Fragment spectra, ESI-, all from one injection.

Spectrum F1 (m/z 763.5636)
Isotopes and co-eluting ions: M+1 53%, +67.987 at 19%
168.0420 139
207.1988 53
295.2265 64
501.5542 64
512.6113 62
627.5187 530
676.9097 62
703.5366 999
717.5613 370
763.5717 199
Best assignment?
Ion formula probably C40H80N2O9P-. This scan alone may not settle the call. Observed at 4.9 min. Energy setting: 35.

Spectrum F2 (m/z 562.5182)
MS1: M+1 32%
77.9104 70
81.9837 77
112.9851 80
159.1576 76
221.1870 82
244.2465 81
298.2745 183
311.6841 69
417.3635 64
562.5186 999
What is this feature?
Ion formula probably C36H68NO3-. This scan alone may not settle the call. Observed at 4.9 min. Energy setting: 35.

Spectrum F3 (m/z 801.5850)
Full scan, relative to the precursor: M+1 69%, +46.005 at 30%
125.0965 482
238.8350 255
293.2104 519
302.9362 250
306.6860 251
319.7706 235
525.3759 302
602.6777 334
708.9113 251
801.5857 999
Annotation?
Ion formula probably C48H81O9-. This scan alone may not settle the call. Observed at 4.9 min. Energy setting: 35.

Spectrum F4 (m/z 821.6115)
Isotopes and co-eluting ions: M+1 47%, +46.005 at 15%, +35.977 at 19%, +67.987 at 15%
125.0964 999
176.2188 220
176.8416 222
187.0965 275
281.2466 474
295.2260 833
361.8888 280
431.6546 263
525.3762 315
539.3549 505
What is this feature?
Ion formula probably C48H85O10-. Observed at 4.9 min. Energy setting: 35.

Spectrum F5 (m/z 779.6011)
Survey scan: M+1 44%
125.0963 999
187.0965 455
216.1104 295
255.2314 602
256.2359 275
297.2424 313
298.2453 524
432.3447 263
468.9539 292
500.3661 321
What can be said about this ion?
C46H83O9-; most likely C46H84O9 as [M-H]-. No structure assigned. This scan alone may not settle the call. Observed at 4.9 min. Energy setting: 35.

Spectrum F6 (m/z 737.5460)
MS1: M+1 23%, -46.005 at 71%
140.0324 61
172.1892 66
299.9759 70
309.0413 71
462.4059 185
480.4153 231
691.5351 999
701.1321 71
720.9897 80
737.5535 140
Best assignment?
Ion formula probably C40H73N4O8-. Observed at 4.9 min. Energy setting: 35.

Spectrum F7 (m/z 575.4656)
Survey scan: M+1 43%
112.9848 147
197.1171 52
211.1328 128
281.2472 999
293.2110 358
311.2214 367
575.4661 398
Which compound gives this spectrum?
Ion formula probably C36H63O5-. Class: Fatty Acyls. Observed at 4.9 min. Energy setting: 35.

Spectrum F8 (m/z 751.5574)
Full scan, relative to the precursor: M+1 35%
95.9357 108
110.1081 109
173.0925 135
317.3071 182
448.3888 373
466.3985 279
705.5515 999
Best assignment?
Ion formula probably C41H75N4O8-. Observed at 4.9 min. Energy setting: 35.

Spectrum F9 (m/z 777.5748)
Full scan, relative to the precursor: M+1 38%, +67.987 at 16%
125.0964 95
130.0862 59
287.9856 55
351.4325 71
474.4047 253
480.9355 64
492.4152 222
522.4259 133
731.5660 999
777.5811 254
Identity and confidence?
Ion formula probably C46H79O9-. What was isolated is the M+2 isotope of that ion. Observed at 4.9 min. Energy setting: 35.

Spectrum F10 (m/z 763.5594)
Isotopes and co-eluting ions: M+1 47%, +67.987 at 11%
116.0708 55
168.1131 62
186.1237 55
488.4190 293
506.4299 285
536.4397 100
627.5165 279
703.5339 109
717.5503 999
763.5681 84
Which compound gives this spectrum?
Ion formula probably C40H80N2O9P-. This scan alone may not settle the call. Observed at 4.9 min. Energy setting: 35.

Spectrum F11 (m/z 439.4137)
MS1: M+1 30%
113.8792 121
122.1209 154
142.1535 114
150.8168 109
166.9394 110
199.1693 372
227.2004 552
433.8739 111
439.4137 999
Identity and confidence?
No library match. Ranked ion formulas (unconfirmed): C28H55O3-, score 0.48. Observed at 4.9 min. Energy setting: 35.

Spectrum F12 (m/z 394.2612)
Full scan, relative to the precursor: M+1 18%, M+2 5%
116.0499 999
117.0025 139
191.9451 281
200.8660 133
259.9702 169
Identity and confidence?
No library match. Ranked ion formulas (unconfirmed): C19H40NO5S-, score 0.32. Observed at 4.9 min. Energy setting: 35.

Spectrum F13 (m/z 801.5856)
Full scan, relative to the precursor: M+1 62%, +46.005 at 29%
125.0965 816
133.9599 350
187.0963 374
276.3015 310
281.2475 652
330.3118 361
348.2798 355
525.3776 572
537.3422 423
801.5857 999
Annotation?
Ion formula probably C48H81O9-. Observed at 4.9 min. Energy setting: 35.

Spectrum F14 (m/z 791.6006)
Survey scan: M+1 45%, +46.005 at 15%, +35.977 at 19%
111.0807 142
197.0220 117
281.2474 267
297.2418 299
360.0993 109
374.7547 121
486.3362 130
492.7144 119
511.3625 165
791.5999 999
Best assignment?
Ion formula probably C47H83O9-. This scan alone may not settle the call. Observed at 4.9 min. Energy setting: 35.

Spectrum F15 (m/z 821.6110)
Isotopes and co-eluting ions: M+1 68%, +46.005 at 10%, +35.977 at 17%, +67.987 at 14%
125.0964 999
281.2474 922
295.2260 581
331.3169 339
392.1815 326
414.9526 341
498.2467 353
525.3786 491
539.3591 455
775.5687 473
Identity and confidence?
Ion formula probably C48H85O10-. Observed at 4.9 min. Energy setting: 35.

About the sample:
Instrument: Obitrap ID-X Tribrid
Method: HILIC, negative ESI, metabolomics
Run type: pooled QC
Run details: material: Bone
Study: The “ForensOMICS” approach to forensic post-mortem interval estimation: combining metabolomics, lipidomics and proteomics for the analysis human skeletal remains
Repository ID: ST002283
